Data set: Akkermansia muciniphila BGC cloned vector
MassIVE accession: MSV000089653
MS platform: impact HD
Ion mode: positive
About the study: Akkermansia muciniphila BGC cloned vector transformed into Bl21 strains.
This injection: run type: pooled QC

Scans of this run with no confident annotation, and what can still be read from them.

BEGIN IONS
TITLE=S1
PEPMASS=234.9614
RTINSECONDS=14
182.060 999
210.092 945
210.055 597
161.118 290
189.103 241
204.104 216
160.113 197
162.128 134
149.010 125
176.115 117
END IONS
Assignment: No annotation.

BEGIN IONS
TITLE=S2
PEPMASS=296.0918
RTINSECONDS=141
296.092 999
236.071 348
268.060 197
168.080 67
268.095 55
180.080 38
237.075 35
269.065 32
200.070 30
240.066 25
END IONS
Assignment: Tentative formulas, best first: C9H18N3O6S+, score 0.19. Mass differences fit C2H4 to 268.060, C2H4O2 to 236.071.

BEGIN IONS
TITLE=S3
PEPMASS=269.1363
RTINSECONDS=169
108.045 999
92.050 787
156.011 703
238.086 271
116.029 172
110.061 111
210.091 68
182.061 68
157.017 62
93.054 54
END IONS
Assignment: Low-mass fragments fit 110.061 C6H8NO+, 92.050 C6H6N+.

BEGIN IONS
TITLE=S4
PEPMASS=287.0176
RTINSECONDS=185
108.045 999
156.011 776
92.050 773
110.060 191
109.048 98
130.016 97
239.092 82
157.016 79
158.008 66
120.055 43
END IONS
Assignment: Low-mass fragments fit 108.045 C6H6NO+.

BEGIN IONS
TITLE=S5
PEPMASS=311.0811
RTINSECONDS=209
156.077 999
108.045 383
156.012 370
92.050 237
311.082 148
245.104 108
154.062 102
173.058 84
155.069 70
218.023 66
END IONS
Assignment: Likely Sulfadimethoxine, COc1cc(NS(=O)(=O)c2ccc(N)cc2)nc(OC)n1 (C12H14N4O4S, [M+H]+). Class: Benzene and substituted derivatives. Confidence 0.79.
Assigned peaks: 92.050 C6H6N+ (piece *c1ccc(N)cc1) | 108.045 C6H6NO+ | 154.062 C6H8N3O2+ (piece *Nc1cc(OC)nc(OC)n1) | 156.012 C6H6NO2S+ (piece *S(=O)(=O)c1ccc(N)cc1) | 156.077 C6H10N3O2+ (piece *Nc1cc(OC)nc(OC)n1) | 245.104 C12H13N4O2+ | 311.082 C12H15N4O4S+ precursor
Structure candidates for C12H14N4O4S [M+H]+, most likely first: Sulfadimethoxine, COc1cc(NS(=O)(=O)c2ccc(N)cc2)nc(OC)n1, p=0.79 | sulphamoprine, COc1cc(OC)nc(NS(=O)(=O)c2ccc(N)cc2)n1, p=0.09 | Sulfadoxine, COc1ncnc(NS(=O)(=O)c2ccc(N)cc2)c1OC, p=0.05 | something else, p=0.07

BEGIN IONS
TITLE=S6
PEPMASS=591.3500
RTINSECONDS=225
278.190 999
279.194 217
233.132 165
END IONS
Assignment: Tentative formulas, best first: C29H55N2O6S2+, score 0.24.

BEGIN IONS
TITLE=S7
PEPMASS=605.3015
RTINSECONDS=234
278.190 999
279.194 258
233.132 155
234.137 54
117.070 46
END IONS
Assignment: Tentative formulas, best first: C38H41N2O5+, score 0.11.

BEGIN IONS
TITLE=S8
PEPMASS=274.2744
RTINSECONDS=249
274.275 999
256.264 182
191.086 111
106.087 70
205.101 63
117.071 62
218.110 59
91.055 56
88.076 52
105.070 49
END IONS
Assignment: The ion is C16H36NO2+.

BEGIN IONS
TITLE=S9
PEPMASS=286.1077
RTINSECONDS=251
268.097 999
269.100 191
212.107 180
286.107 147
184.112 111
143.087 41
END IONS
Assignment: Likely Coumarin 343, O=C(O)c1cc2cc3c4c(c2oc1=O)CCCN4CCC3 (C16H15NO4, [M+H]+). Class: Coumarins and derivatives. Confidence 0.82.
Assigned peaks: 143.087 C11H11+ | 184.112 C13H14N+ | 212.107 C14H14NO+ | 268.097 C16H14NO3+ | 286.107 C16H16NO4+ precursor
Structure candidates for C16H15NO4 [M+H]+, most likely first: Coumarin 343, O=C(O)c1cc2cc3c4c(c2oc1=O)CCCN4CCC3, p=0.82 | something else, p=0.18

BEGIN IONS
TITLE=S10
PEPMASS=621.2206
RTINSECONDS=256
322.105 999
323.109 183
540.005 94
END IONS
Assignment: Tentative composition C34H34N2NaO8+. Confidence 0.81.
Assigned peaks: 322.105 C17H17NNaO4+

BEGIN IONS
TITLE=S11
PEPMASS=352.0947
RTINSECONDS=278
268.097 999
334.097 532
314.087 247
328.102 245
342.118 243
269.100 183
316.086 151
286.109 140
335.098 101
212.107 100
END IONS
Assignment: Likely Coumarin 314, CCOC(=O)c1cc2cc3c4c(c2oc1=O)CCCN4CCC3 (C18H19NO4, [M+K]+). Some main peaks are unassigned, so the spectrum may be mixed.

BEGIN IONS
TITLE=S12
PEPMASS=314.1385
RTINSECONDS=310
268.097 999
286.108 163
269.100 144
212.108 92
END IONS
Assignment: [M+H]+ of C18H19NO4; best candidate, uncertain: Coumarin 314, CCOC(=O)c1cc2cc3c4c(c2oc1=O)CCCN4CCC3. Class: Coumarins and derivatives. Confidence 0.60.
Assigned peaks: 212.108 C14H14NO+ | 268.097 C16H14NO3+ | 286.108 C16H16NO4+
Structure candidates for C18H19NO4 [M+H]+, most likely first: Coumarin 314, CCOC(=O)c1cc2cc3c4c(c2oc1=O)CCCN4CCC3, p=0.60 | something else, p=0.40

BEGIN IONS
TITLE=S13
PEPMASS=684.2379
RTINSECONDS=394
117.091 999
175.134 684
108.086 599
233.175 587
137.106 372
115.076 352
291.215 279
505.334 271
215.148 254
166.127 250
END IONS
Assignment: Low-mass fragments fit 115.076 C6H11O2+.

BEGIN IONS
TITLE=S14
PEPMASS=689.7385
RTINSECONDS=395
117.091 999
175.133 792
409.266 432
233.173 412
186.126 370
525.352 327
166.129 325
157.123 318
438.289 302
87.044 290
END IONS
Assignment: Low-mass fragments fit 87.044 C4H7O2+.

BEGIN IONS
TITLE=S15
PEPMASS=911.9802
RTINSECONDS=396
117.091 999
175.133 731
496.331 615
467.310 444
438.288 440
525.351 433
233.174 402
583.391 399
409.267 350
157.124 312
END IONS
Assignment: Unknown.

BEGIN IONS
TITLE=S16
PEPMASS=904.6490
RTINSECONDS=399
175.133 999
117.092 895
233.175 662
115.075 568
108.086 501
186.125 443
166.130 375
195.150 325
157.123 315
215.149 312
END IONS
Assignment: Low-mass fragments fit 117.092 C6H13O2+.

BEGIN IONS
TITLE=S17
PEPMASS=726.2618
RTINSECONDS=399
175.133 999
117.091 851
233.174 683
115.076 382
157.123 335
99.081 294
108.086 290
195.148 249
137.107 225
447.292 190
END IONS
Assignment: No annotation.

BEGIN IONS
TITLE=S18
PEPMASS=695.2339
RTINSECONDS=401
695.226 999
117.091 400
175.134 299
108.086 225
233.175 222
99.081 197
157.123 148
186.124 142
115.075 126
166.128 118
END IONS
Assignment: Low-mass fragments fit 99.081 C6H11O+.

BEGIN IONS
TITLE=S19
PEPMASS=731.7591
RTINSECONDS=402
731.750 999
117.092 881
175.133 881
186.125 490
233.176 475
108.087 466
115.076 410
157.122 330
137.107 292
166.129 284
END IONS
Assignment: Low-mass fragments fit 137.107 C8H13N2+, 117.092 C6H13O2+.

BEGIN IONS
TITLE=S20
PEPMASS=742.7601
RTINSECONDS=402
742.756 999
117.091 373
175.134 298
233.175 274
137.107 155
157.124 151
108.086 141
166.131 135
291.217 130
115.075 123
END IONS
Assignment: No annotation.

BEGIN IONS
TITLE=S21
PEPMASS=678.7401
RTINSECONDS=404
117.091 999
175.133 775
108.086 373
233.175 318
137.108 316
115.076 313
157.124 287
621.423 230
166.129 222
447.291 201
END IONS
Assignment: Low-mass fragments fit 137.108 C8H13N2+, 117.091 C6H13O2+, 115.076 C6H11O2+.

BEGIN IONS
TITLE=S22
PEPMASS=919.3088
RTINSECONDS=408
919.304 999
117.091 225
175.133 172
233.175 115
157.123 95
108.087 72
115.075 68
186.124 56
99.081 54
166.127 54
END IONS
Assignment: Low-mass fragments fit 99.081 C6H11O+.

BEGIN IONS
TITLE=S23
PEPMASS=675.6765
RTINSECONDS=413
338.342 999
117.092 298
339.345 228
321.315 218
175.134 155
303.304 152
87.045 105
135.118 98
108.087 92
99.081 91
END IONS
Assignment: Tentative composition C44H87N2O2+. Confidence 0.54.
Assigned peaks: 87.045 C4H7O2+ | 99.081 C6H11O+ | 117.092 C6H13O2+ | 135.118 C10H15+ | 338.342 C22H44NO+

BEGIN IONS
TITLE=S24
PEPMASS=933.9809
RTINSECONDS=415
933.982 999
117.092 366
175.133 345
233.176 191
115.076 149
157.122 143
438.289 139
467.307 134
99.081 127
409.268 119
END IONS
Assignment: Low-mass fragments fit 117.092 C6H13O2+, 115.076 C6H11O2+, 99.081 C6H11O+.

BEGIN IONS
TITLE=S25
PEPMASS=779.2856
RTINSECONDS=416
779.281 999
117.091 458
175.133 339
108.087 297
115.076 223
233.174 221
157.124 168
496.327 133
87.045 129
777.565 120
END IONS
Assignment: Low-mass fragments fit 115.076 C6H11O2+, 87.045 C4H7O2+.

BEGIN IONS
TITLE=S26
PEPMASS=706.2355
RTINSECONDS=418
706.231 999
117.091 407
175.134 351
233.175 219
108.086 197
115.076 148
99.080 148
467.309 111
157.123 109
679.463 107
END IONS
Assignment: Low-mass fragments fit 117.091 C6H13O2+, 115.076 C6H11O2+.

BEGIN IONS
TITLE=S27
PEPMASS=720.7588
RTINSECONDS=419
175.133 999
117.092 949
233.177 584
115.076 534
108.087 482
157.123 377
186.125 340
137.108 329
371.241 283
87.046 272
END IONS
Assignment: Low-mass fragments fit 137.108 C8H13N2+, 117.092 C6H13O2+.

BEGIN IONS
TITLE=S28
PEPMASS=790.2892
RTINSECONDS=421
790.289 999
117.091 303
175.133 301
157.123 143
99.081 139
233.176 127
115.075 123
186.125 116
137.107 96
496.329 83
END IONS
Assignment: Low-mass fragments fit 137.107 C8H13N2+, 117.091 C6H13O2+, 99.081 C6H11O+.

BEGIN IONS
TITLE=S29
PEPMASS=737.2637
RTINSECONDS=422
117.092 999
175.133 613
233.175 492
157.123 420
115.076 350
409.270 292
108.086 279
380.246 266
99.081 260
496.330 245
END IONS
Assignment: Low-mass fragments fit 117.092 C6H13O2+, 115.076 C6H11O2+, 99.081 C6H11O+.

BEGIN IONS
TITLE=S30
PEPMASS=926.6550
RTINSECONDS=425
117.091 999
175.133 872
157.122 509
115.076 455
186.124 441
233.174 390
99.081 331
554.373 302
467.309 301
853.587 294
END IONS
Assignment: Low-mass fragments fit 117.091 C6H13O2+, 115.076 C6H11O2+, 99.081 C6H11O+.
